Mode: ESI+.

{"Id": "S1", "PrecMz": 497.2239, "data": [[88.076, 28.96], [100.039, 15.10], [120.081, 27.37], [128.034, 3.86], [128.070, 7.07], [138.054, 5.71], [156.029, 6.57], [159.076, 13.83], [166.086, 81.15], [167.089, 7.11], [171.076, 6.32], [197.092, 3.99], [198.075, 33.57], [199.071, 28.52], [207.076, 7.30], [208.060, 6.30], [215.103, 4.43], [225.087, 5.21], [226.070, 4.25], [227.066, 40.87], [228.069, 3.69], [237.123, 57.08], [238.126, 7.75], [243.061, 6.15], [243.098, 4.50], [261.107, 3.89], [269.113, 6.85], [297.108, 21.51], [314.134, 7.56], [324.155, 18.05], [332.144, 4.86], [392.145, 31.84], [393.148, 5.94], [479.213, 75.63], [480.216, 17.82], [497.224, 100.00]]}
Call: Ranked ion formulas (unconfirmed): C22H33N4O9+, score 0.30. Losses from the precursor: H2O to 479.213. Small ions: 171.076 C7H11N2O3+, 159.076 C6H11N2O3+, 120.081 C8H10N+, 100.039 C4H6NO2+, 88.076 C4H10NO+. Possible markers: 120.081 (phenylalanine immonium). Retention 4.5 min.

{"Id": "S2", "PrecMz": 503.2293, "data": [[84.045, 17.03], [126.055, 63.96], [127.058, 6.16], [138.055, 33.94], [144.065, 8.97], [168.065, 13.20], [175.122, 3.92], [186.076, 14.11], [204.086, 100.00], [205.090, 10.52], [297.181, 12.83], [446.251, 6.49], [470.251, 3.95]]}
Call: Small ions: 144.065 C6H10NO3+, 84.045 C4H6NO+. Possible markers: 84.045 (glutamate or glutamine fragment). Retention 4.6 min.

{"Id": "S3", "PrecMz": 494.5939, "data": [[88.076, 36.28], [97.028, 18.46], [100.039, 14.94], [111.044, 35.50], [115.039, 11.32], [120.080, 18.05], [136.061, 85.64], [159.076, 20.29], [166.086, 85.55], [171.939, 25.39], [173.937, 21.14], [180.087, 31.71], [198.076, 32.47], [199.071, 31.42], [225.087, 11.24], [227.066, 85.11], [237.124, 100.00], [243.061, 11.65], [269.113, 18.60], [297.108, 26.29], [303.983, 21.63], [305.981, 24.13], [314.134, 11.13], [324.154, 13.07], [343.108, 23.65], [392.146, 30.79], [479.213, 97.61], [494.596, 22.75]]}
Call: Small ions: 159.076 C6H11N2O3+, 115.039 C5H7O3+, 100.039 C4H6NO2+, 88.076 C4H10NO+. Retention 4.7 min.

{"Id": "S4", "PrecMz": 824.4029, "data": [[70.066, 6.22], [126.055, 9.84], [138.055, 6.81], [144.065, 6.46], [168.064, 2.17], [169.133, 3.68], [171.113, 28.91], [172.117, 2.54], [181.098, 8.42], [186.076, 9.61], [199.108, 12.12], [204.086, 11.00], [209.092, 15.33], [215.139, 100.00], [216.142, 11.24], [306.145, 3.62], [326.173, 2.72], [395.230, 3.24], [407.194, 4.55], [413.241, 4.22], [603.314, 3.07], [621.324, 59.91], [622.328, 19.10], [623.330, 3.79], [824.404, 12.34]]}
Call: Losses from the precursor: C8H13NO5 to 621.324. Small ions: 144.065 C6H10NO3+, 70.066 C4H8N+. Retention 4.7 min.

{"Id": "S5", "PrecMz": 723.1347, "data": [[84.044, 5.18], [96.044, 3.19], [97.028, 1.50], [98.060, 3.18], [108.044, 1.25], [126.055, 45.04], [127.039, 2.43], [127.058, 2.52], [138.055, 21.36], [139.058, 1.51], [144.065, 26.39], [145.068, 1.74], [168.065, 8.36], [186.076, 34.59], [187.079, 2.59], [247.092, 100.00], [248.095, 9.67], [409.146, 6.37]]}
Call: Small ions: 144.065 C6H10NO3+, 84.044 C4H6NO+. Retention 5.0 min.

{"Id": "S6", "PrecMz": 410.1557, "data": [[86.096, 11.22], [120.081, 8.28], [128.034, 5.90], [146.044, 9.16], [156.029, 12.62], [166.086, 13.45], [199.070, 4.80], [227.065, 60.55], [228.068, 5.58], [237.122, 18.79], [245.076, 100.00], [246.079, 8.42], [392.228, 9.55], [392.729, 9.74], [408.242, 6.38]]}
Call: Ranked ion formulas (unconfirmed): C18H24N3O8+, score 0.47. Small ions: 120.081 C8H10N+, 86.096 C5H12N+. Retention 5.2 min.

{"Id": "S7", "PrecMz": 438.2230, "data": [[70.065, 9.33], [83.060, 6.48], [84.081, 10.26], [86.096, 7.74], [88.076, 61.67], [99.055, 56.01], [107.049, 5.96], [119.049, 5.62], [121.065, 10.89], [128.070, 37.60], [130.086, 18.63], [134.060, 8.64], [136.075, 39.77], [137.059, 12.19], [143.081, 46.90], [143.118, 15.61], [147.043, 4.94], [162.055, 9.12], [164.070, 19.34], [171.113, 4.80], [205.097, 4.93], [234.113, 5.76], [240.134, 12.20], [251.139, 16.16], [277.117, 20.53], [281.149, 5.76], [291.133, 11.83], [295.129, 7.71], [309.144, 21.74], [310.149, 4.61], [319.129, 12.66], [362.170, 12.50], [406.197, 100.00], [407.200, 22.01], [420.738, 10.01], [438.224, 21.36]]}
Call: Ion C21H32N3O7+, likely [M+H]+ of C21H31N3O7; structure open. (p = 0.74). Retention 5.4 min.
Peaks: 438.224 C21H32N3O7+ precursor; 406.197 C20H28N3O6+ loss of CH4O; 362.170 C18H24N3O5+ loss of C3H8O2; 319.129 C16H19N2O5+ loss of C5H13NO2; 309.144 C15H21N2O5+ loss of C6H11NO2; 295.129 C14H19N2O5+ loss of C7H13NO2; 291.133 C15H19N2O4+ loss of C6H13NO3; 281.149 C14H21N2O4+ loss of C7H11NO3; 277.117 C14H17N2O4+ loss of C7H15NO3; 251.139 C13H19N2O3+ loss of C8H13NO4; 240.134 C11H18N3O3+ loss of C10H14O4; 234.113 C13H16NO3+; 205.097 C11H13N2O2+; 171.113 C8H15N2O2+; 164.070 C9H10NO2+; 162.055 C9H8NO2+; 143.118 C7H15N2O+; 143.081 C6H11N2O2+; 137.059 C8H9O2+; 136.075 C8H10NO+; 134.060 C8H8NO+; 130.086 C6H12NO2+; 128.070 C6H10NO2+; 121.065 C8H9O+; 119.049 C8H7O+; 107.049 C7H7O+; 99.055 C4H7N2O+; 88.076 C4H10NO+; 86.096 C5H12N+; 84.081 C5H10N+; 83.060 C4H7N2+; 70.065 C4H8N+
Possible structures for C21H31N3O7 [M+H]+ (probability): CNC(C(=O)NC(C(=O)N1CCCCC1C(=O)O)C(OC)c1ccc(O)cc1)C(C)O, p=0.29; not listed, p=0.71

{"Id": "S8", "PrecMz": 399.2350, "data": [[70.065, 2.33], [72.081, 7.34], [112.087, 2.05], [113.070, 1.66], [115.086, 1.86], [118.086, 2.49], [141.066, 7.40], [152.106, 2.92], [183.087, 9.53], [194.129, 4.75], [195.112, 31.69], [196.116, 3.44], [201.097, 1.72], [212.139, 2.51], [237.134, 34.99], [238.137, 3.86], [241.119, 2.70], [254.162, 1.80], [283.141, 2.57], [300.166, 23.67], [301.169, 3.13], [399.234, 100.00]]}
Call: Small ions: 141.066 C6H9N2O2+, 118.086 C5H12NO2+, 115.086 C5H11N2O+, 112.087 C5H10N3+, 72.081 C4H10N+, 70.065 C4H8N+. Retention 5.4 min.

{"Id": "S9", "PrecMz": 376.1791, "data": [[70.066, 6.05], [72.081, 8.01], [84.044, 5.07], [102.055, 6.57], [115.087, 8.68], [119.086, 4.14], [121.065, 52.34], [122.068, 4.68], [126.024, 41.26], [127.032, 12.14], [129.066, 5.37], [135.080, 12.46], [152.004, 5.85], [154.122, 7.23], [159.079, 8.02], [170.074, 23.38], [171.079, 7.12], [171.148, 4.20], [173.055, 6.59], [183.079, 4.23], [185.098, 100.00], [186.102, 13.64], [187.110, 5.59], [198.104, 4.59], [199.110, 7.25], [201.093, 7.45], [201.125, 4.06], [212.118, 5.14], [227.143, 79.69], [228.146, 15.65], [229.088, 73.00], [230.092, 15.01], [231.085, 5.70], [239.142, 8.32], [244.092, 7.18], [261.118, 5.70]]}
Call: Ranked ion formulas (unconfirmed): C20H27ClN3O2+, score 0.17. Small ions: 173.055 C6H9N2O4+, 129.066 C5H9N2O2+, 115.087 C5H11N2O+, 102.055 C4H8NO2+, 84.044 C4H6NO+, 72.081 C4H10N+, 70.066 C4H8N+. Retention 5.6 min.

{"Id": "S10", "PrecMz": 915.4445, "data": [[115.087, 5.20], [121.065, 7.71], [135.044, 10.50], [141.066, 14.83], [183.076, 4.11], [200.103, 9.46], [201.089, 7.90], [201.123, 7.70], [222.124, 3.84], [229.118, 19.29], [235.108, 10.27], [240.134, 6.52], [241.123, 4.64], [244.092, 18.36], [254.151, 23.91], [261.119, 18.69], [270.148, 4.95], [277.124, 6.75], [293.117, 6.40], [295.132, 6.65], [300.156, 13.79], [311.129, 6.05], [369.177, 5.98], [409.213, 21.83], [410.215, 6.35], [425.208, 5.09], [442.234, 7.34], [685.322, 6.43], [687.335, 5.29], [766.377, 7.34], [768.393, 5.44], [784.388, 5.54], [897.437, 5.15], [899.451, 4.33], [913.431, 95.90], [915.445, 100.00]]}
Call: Small ions: 141.066 C6H9N2O2+, 115.087 C5H11N2O+. Retention 6.5 min.

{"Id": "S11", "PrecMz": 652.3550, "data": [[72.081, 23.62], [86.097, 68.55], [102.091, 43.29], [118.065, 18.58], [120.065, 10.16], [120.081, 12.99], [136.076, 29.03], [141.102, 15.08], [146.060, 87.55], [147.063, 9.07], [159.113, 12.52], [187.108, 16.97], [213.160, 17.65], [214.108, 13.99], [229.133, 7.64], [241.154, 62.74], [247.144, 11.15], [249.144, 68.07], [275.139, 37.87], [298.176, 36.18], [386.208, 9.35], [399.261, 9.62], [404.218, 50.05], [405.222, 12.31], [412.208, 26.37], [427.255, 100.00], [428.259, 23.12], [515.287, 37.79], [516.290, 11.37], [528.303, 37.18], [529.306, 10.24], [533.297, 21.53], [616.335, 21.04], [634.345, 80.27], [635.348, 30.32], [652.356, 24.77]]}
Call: Losses from the precursor: H2O to 634.345, 2 H2O to 616.335. Small ions: 120.081 C8H10N+, 120.065 C4H10NO3+, 118.065 C8H8N+, 86.097 C5H12N+, 72.081 C4H10N+. Possible markers: 86.097 (leucine or isoleucine immonium). Retention 6.6 min.

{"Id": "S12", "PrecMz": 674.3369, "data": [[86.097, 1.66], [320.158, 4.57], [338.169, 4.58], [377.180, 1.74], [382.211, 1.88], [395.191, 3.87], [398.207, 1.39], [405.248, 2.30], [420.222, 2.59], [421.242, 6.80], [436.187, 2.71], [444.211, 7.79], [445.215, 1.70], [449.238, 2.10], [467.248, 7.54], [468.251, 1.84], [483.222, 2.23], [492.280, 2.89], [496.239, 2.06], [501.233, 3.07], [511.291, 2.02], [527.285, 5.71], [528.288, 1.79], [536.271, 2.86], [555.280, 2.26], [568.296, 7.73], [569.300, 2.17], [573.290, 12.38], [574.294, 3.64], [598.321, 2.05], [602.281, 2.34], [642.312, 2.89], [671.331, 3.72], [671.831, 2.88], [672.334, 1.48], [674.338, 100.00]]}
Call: Losses from the precursor: CH4O to 642.312. Small ions: 86.097 C5H12N+. Retention 6.7 min.

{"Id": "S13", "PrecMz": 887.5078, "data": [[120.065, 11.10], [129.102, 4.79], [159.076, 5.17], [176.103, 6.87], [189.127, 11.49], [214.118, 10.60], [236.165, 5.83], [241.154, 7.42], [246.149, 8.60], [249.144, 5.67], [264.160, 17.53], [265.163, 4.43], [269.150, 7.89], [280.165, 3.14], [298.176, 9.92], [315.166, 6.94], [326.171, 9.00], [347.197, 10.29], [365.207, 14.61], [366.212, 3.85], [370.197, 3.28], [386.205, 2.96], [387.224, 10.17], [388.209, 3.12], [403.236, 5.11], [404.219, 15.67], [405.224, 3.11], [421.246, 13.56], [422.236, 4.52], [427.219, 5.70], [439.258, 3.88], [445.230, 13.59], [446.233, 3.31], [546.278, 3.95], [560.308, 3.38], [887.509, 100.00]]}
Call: Small ions: 159.076 C6H11N2O3+, 120.065 C4H10NO3+. Retention 6.8 min.

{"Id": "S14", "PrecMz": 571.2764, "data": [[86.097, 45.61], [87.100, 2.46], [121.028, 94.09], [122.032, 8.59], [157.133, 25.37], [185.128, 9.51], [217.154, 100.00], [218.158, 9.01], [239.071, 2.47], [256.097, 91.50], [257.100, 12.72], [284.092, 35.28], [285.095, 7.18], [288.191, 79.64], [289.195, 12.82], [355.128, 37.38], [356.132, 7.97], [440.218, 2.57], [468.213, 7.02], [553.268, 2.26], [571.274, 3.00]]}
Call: Ranked ion formulas (unconfirmed): C29H39N4O8+, score 0.17. Small ions: 86.097 C5H12N+. Possible markers: 86.097 (leucine or isoleucine immonium). Retention 6.8 min.

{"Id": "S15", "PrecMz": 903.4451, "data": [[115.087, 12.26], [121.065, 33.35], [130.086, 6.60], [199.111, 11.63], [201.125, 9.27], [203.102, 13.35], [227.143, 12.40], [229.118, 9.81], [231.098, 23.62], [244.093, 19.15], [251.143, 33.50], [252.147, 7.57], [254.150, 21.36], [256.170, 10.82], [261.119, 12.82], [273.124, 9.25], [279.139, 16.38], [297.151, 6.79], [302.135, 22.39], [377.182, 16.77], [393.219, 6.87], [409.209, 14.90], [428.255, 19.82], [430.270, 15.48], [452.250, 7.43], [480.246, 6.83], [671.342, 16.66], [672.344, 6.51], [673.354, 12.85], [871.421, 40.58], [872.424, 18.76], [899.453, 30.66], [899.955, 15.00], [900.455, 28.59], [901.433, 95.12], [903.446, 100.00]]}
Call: Losses from the precursor: CH4O to 871.421. Small ions: 115.087 C5H11N2O+. Retention 6.8 min.

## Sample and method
Source: Corallistidae (sponge)
Study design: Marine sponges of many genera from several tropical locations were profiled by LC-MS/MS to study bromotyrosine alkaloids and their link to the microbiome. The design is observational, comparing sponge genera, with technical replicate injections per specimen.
Setting: Solomon Islands
Extract: dichloromethane-methanol (1:1)
Material: frozen sponge tissue
Method: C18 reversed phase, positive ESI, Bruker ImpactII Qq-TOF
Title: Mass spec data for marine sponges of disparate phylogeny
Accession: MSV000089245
